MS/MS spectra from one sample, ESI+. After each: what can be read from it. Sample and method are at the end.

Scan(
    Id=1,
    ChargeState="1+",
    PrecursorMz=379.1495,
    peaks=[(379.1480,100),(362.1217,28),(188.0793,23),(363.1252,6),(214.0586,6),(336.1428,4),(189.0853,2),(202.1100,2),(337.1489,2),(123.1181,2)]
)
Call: Ion formula probably C17H20N6NaO3+. Confidence 0.61. RT = 163 s.
Assigned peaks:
  123.1181 C9H15+
  202.1100 C10H12N5+ (loss of C7H8NNaO3)
  214.0586 C9H9N3NaO2+ (loss of C8H11N3O)
  336.1428 C16H19N5NaO2+ (loss of HNCO)
  362.1217 C17H17N5NaO3+ (loss of NH3)
  379.1480 C17H20N6NaO3+ (precursor)

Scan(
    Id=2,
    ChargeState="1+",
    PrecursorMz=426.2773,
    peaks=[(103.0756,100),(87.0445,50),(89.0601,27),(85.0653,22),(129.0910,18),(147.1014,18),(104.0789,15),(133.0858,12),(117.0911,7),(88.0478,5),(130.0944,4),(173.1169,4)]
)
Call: Likely formula C20H40O9 ([M+H]+, ion C20H41O9+). Likely class: Organooxygen compounds. The selected precursor is its M+1 isotope peak. Confidence 0.87. RT = 201 s

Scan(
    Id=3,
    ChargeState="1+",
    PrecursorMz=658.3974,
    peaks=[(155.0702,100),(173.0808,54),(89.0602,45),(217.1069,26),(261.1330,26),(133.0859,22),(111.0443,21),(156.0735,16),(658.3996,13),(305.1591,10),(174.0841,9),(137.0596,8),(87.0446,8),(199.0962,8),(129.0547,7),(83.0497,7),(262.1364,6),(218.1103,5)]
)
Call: Ion formula probably C30H60NO14+. Confidence 0.53. RT = 219 s.
Assigned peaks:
  83.0497 C5H7O+
  87.0446 C4H7O2+
  89.0602 C4H9O2+
  111.0443 C6H7O2+
  129.0547 C6H9O3+
  137.0596 C8H9O2+
  199.0962 C10H15O4+
  217.1069 C10H17O5+
  261.1330 C12H21O6+
  305.1591 C14H25O7+
  658.3996 C30H60NO14+ (precursor)

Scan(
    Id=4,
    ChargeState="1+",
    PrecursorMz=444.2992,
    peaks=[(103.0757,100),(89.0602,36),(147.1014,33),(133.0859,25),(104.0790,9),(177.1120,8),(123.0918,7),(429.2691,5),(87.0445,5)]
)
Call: Low-mass fragments fit 123.0918 C7H11N2+, 89.0602 C4H9O2+. Often a marker: 89.0602 (polyethylene glycol unit); isomers are possible. RT = 230 s

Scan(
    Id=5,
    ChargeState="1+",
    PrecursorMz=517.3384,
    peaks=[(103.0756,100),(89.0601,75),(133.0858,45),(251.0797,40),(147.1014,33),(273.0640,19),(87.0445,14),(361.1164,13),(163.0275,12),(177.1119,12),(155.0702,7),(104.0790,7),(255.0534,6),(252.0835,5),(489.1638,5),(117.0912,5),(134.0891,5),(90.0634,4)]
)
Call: Low-mass fragments fit 89.0601 C4H9O2+, 87.0445 C4H7O2+. Often a marker: 89.0601 (polyethylene glycol unit); isomers are possible. RT = 259 s

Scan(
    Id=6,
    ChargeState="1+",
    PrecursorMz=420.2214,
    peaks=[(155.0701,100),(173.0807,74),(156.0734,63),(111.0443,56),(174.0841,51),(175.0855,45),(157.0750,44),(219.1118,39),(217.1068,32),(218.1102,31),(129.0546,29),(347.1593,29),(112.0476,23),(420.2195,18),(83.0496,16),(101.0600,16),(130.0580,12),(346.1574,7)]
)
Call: Ion formula probably C19H34NO9+. A better scan would help confirm this. Confidence 0.62. RT = 278 s.
Assigned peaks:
  83.0496 C5H7O+
  101.0600 C5H9O2+
  111.0443 C6H7O2+
  129.0546 C6H9O3+
  217.1068 C10H17O5+
  218.1102 C17H14+•
  347.1593 C15H25NO8+•
  420.2195 C19H34NO9+ (precursor)

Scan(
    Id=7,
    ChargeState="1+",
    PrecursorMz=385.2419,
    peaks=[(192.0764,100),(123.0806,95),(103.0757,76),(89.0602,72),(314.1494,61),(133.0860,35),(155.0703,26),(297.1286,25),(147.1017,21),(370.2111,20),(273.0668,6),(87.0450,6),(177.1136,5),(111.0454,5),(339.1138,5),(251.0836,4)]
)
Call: Ion formula probably C17H37O9+. Confidence 0.57. RT = 319 s.
Ranked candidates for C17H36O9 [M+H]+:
  COCCOCCOCCOCCOCCOCCOCCOCCO, p=0.45
  not listed, p=0.55
Assigned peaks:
  87.0450 C4H7O2+
  89.0602 C4H9O2+
  103.0757 C5H11O2+
  111.0454 C6H7O2+
  123.0806 C8H11O+
  147.1017 C7H15O3+
  177.1136 C8H17O4+

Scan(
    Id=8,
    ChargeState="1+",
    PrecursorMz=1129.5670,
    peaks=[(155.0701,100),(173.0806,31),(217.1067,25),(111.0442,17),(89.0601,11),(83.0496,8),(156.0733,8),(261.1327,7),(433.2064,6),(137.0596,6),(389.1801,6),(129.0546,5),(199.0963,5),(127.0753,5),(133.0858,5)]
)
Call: Likely formula C26H44O13 ([2M+H]+, ion C52H89O26+). Likely class: Carboxylic acids and derivatives. Another ion of the same compound would help confirm this. Confidence 0.80. RT = 329 s.
Assigned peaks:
  83.0496 C5H7O+
  89.0601 C4H9O2+
  111.0442 C6H7O2+
  127.0753 C7H11O2+
  129.0546 C6H9O3+
  137.0596 C8H9O2+
  199.0963 C10H15O4+
  217.1067 C10H17O5+
  261.1327 C12H21O6+
  389.1801 C18H29O9+
  433.2064 C20H33O10+

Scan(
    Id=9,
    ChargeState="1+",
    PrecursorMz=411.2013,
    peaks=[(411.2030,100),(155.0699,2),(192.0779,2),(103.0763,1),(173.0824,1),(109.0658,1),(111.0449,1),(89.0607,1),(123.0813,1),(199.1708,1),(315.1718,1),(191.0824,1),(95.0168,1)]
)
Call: Low-mass fragments fit 123.0813 C8H11O+, 111.0449 C6H7O2+, 109.0658 C7H9O+, 103.0763 C5H11O2+, 89.0607 C4H9O2+. Often a marker: 89.0607 (polyethylene glycol unit); isomers are possible. Tentative formulas, best first: C22H27N4O4+ (94% of fragment height). RT = 345 s

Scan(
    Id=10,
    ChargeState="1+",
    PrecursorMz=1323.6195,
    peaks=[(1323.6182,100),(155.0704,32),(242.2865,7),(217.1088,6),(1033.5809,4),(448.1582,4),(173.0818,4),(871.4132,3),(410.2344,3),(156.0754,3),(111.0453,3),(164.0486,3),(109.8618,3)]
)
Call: Ion formula probably C60H100NaO30+. Another ion of the same compound would help confirm this. Confidence 0.70. RT = 353 s.
Assigned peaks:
  111.0453 C6H7O2+
  217.1088 C10H17O5+
  1323.6182 C60H100NaO30+ (precursor)

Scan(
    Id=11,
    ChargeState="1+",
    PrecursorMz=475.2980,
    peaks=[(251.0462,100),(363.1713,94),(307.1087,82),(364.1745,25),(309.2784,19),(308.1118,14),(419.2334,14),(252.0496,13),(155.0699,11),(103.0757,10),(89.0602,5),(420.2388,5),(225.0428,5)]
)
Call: Likely formula C28H43O4P ([M+H]+, ion C28H44O4P+). Likely class: Organic phosphoric acids and derivatives. Confidence 0.89. RT = 499 s.
Ranked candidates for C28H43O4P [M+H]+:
  bis(2,4-ditert-butylphenyl) hydrogen phosphate, CC(C)(C)c1ccc(OP(=O)(O)Oc2ccc(C(C)(C)C)cc2C(C)(C)C)c(C(C)(C)C)c1, p=0.30
  bis(2,6-ditert-butylphenyl) hydrogen phosphate, CC(C)(C)c1cccc(C(C)(C)C)c1OP(=O)(O)Oc1c(C(C)(C)C)cccc1C(C)(C)C, p=0.07
  CC(C)(C)CC(C)(C)c1ccc(OP(=O)(O)Oc2ccc(C(C)(C)CC(C)(C)C)cc2)cc1, p=0.04
  bis(3,5-ditert-butylphenyl) hydrogen phosphate, CC(C)(C)c1cc(OP(=O)(O)Oc2cc(C(C)(C)C)cc(C(C)(C)C)c2)cc(C(C)(C)C)c1, p=0.03
  not listed, p=0.56
Assigned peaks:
  251.0462 C12H12O4P+
  307.1087 C16H20O4P+ (loss of C12H24)
  363.1713 C20H28O4P+ (loss of C8H16)
  419.2334 C24H36O4P+ (loss of C4H8)

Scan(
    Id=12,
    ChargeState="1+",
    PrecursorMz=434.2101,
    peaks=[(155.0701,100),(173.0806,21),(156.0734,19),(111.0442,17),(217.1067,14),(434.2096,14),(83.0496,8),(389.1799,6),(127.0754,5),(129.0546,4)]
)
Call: Likely formula C20H32O10 ([M+H]+, ion C20H33O10+). The selected precursor is its M+1 isotope peak. Confidence 0.82. RT = 652 s

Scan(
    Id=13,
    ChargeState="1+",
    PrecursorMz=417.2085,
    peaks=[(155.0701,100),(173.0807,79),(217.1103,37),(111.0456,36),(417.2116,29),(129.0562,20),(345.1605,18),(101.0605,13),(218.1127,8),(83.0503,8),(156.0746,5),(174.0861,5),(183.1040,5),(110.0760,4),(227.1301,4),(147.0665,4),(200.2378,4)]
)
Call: Ion formula probably C20H33O9+. A better scan would help confirm this. Confidence 0.73. RT = 657 s.
Assigned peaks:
  83.0503 C5H7O+
  101.0605 C5H9O2+
  147.0665 C6H11O4+
  417.2116 C20H33O9+ (precursor)

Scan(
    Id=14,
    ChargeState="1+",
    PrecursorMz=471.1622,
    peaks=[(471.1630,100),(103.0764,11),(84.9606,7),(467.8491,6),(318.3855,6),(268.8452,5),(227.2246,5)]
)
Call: Ion formula C20H32KO10+; adduct and structure open. Another ion of the same compound would help confirm this. RT = 659 s

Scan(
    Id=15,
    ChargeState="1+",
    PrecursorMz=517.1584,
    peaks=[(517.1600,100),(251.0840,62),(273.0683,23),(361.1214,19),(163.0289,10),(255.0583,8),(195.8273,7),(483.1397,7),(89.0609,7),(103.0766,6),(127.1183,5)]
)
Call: Low-mass fragments fit 103.0766 C5H11O2+, 89.0609 C4H9O2+. RT = 669 s

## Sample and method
Organism: Homo sapiens
Instrument: Q Exactive
Preparation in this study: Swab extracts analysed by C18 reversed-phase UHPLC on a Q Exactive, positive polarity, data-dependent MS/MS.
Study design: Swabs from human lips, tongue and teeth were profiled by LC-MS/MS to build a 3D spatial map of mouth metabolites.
Method: C18 RP-UHPLC, Q Exactive, positive mode
Material: mouth swab
Data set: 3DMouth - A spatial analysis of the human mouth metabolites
Tags: Human, Swab, Mouth, Teeth
